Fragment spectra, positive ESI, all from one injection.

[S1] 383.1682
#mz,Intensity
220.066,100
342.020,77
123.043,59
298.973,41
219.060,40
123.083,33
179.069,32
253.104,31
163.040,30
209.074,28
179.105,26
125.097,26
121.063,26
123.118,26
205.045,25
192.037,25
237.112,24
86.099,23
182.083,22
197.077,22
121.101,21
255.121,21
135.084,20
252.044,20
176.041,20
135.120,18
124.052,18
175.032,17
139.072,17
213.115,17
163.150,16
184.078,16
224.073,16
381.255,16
By mass alone: 163.150 C12H19+, 123.118 C9H15+. Formula: undetermined. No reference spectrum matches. tR 414 s.

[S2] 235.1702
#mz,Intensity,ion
179.107,100,C11H15O2+ (*c1cc(C=O)cc(C(C)(C)C)c1O)
235.170,65,precursor
219.139,10,C14H19O2+ loss of CH4
123.044,8,
163.075,7,
180.109,6,
95.051,5,
139.075,4,
149.098,4,C10H13O+ loss of C5H10O
139.008,3,
98.976,3,
179.144,3,
121.104,2,
123.119,2,
107.051,2,
[M+H]+ of C15H22O2, probably 3,5-Ditert-butyl-4-hydroxybenzaldehyde, CC(C)(C)c1cc(C=O)cc(C(C)(C)C)c1O. Confidence 0.89. tR 419 s.
Chance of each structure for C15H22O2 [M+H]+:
0.89 3,5-Ditert-butyl-4-hydroxybenzaldehyde, CC(C)(C)c1cc(C=O)cc(C(C)(C)C)c1O
0.05 3,5-Di-tert-butylsalicylaldehyde, CC(C)(C)c1cc(C=O)c(O)c(C(C)(C)C)c1
0.06 not listed

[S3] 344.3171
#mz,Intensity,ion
282.281,100,C18H36NO+ loss of C2H6O2
300.289,42,
270.280,37,C17H36NO+ loss of C3H6O2
252.269,16,C17H34N+ loss of C3H8O3
283.282,14,
254.286,13,C17H36N+ loss of C3H6O3
264.270,12,C18H34N+ loss of C2H8O3
88.078,10,
123.083,9,
163.076,9,
301.293,9,
111.045,8,C6H7O2+
109.102,7,C8H13+
326.308,6,C20H40NO2+ loss of H2O
121.102,6,C9H13+
253.271,6,
83.087,6,C6H11+
344.318,6,precursor
255.288,5,
265.274,5,
308.296,5,C20H38NO+ loss of 2 H2O
81.073,5,
278.287,4,C19H36N+ loss of CH6O3
137.056,4,
184.076,4,
69.070,4,C5H9+
137.100,4,
157.020,4,
123.043,4,
97.102,3,
105.034,3,
169.087,3,
82.067,3,
85.104,3,
86.060,3,
271.287,3,
Likely formula C20H41NO3 ([M+H]+, ion C20H42NO3+). Confidence 0.75. tR 423 s.

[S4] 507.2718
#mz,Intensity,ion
195.004,100,C3H9NaO6P+
507.270,78,precursor
313.275,69,C19H37O3+
176.994,43,C3H7NaO5P+
314.278,19,
415.221,15,
433.236,13,
269.040,12,
184.074,10,C9H12O4+•
489.258,7,
416.224,6,
209.079,6,
123.044,6,
197.079,5,
353.270,5,
177.993,4,
354.270,4,
137.057,4,
125.001,4,
207.104,4,
496.336,4,
235.135,4,
279.123,4,
195.102,3,
179.073,3,
99.044,3,
315.282,3,
239.240,3,
267.121,3,
149.062,3,
237.112,3,
123.081,3,
504.362,3,
124.043,3,
180.078,3,
475.215,3,
Likely the lipid LPG 16:0 (C22H45O9P, [M+Na]+). Confidence 0.88. tR 428 s.

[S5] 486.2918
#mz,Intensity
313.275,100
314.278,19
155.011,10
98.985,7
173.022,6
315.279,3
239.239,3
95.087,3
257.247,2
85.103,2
Likely the lipid LPG 16:0 (C22H45O9P, [M+H]+). What was isolated is the M+1 isotope of that ion. Confidence 0.77. tR 428 s.

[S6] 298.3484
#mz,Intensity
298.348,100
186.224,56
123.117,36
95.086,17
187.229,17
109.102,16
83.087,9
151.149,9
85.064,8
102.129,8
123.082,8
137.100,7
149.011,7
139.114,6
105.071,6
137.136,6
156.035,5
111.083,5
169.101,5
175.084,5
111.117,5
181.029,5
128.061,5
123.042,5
Tentative composition C20H44N+. tR 430 s.

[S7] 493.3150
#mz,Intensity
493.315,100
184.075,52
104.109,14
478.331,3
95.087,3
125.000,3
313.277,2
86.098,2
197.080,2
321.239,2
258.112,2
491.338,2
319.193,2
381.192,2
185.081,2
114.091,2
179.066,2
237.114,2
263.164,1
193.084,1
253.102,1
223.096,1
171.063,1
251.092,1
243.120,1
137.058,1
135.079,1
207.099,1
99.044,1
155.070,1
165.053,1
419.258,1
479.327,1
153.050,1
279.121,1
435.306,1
By mass alone: 104.109 C5H14NO+, 95.087 C7H11+. Formula: undetermined. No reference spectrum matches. tR 433 s.

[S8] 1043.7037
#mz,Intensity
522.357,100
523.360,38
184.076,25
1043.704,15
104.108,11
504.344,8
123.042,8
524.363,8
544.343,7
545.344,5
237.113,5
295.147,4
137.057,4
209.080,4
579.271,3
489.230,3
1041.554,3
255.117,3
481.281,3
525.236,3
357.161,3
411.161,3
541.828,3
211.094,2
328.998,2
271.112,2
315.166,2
The ion is C52H105N2O14P2+. Much of the strong signal is not assigned to this ion. tR 433 s.

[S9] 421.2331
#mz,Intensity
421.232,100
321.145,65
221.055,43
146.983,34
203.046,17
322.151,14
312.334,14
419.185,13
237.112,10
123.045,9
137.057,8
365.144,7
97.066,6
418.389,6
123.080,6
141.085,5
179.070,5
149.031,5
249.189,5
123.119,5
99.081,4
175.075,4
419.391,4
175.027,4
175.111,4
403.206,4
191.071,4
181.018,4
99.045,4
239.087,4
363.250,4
By mass alone: 123.119 C9H15+. Formula: undetermined. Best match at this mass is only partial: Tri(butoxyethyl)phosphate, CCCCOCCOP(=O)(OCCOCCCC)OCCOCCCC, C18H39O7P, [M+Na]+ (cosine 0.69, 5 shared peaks). tR 435 s.

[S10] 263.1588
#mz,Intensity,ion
151.033,100,C7H7N2S+
207.096,96,C11H15N2S+ loss of C4H8
263.158,70,precursor
208.103,10,
152.036,10,
150.024,8,
124.022,7,C6H6NS+
153.031,5,
123.081,5,
180.083,5,
164.045,4,
163.035,4,
209.096,4,
109.103,3,
177.046,3,
109.012,3,
136.021,2,
209.049,2,
109.064,2,
Tentatively N,N-dibutyl-1,3-benzothiazol-2-amine, CCCCN(CCCC)c1nc2ccccc2s1 (C15H22N2S, [M+H]+). Likely class: Benzothiazoles. Confidence 0.52. tR 436 s.
Chance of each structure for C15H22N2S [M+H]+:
0.52 N,N-dibutyl-1,3-benzothiazol-2-amine, CCCCN(CCCC)c1nc2ccccc2s1
0.04 N,N-bis(2-methylpropyl)-1,3-benzothiazol-2-amine, CC(C)CN(CC(C)C)c1nc2ccccc2s1
0.44 not listed

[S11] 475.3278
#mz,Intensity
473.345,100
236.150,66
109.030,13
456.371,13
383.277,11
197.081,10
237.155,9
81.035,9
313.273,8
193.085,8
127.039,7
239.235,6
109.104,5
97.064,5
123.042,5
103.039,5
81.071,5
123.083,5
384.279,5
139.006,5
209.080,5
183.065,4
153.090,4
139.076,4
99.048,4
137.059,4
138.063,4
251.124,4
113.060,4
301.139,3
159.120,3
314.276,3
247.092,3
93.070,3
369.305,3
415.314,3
By mass alone: 103.039 C4H7O3+, 81.035 C5H5O+. Formula: undetermined. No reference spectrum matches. tR 446 s.

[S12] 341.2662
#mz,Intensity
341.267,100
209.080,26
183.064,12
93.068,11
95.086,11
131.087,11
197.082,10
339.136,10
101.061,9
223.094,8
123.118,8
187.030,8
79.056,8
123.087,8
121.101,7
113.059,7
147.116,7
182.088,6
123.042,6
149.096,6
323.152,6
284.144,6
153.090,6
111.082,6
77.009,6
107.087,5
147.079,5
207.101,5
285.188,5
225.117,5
By mass alone: 131.087 C10H11+, 123.118 C9H15+, 111.082 C7H11O+, 107.087 C8H11+, 101.061 C5H9O2+, 95.086 C7H11+. Formula: undetermined. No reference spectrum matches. tR 447 s.

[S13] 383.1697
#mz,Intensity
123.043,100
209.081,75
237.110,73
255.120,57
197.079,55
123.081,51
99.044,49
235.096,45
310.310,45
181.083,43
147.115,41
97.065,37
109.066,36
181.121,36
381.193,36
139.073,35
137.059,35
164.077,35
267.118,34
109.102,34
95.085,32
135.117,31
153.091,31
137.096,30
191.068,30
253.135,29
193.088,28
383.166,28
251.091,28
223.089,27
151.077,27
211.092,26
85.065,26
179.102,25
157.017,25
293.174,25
Tentative composition C19H27O8+. tR 449 s.

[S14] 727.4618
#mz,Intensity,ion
727.461,100,precursor
123.041,2,
181.085,2,C8H14NaO3+
267.122,1,C12H20NaO5+
137.058,1,
209.080,1,
397.185,1,
293.140,1,
197.079,1,
179.071,1,C10H11O3+
237.111,1,
253.145,1,C14H21O4+
725.365,1,
253.106,1,C11H18NaO5+
193.085,1,C9H14NaO3+
123.081,1,
221.120,1,C13H17O3+
381.190,1,
383.168,1,
177.087,1,
211.095,1,C9H16NaO4+
223.093,1,
193.122,1,C10H18NaO2+
327.141,1,C23H19O2+
411.198,1,
137.098,1,C9H13O+
271.117,1,C11H20NaO6+
138.064,1,
383.202,1,
724.387,1,
323.148,1,C15H24NaO6+
407.197,1,
121.102,1,C9H13+
337.162,1,
293.173,1,C15H26NaO4+
307.147,1,
Likely formula C37H68O12 ([M+Na]+, ion C37H68NaO12+). Another ion of the same compound would help confirm this. Confidence 0.75. tR 454 s.

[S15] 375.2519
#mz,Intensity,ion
375.251,100,precursor
97.064,8,
135.117,7,C10H15+
249.114,6,
119.088,5,
109.102,5,C8H13+
121.105,5,
165.093,5,C10H13O2+
109.066,4,C7H9O+
179.108,4,C11H15O2+
105.072,4,
123.081,4,
153.016,4,
169.087,4,C9H13O3+
373.233,4,
Tentative composition C21H36NaO4+. Another ion of the same compound would help confirm this. Confidence 0.61. tR 458 s.

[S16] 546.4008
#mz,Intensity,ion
247.207,100,C17H27O+
133.085,81,
123.043,78,
291.233,75,C19H31O2+
197.081,63,
165.092,59,C10H13O2+
181.087,49,C10H13O3+
137.058,47,
209.078,43,
89.061,37,
121.066,37,C8H9O+
267.129,32,
147.081,31,C10H11O+
191.073,31,C11H11O3+
115.076,28,C6H11O2+
375.249,26,
249.113,25,C14H17O4+
293.132,25,
237.109,25,
281.139,24,C15H21O5+
487.279,23,
195.099,22,
255.121,22,
403.231,22,
295.121,21,C15H19O6+
295.147,21,
319.227,21,
248.208,20,
150.066,19,
131.078,19,
265.162,19,C19H21O+
529.386,19,
211.091,19,
123.081,18,
328.151,18,
391.281,18,
Tentatively CCCCCCCCCc1ccc(OCCOCCOCCOCCOCCOCCOCCO)cc1 or a related isomer (C29H52O8, [M+NH4]+). Likely class: Phenol ethers. Confidence 0.50. tR 458 s.
Chance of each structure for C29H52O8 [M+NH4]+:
0.40 CCCCCCCCCc1ccc(OCCOCCOCCOCCOCCOCCOCCO)cc1
0.05 CCCCCCCCCc1ccccc1OCCOCCOCCOCCOCCOCCOCCO
0.04 CC(C)CCCCCCc1ccccc1OCCOCCOCCOCCOCCOCCOCCO
0.03 CC(C)CCCCCCc1ccc(OCCOCCOCCOCCOCCOCCOCCO)cc1
0.48 not listed

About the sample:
Source given for the study: food metagenome
MS platform: maXis
Run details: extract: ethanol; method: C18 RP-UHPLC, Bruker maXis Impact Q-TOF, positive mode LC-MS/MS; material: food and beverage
Study: Global Foodomics dataset 3500
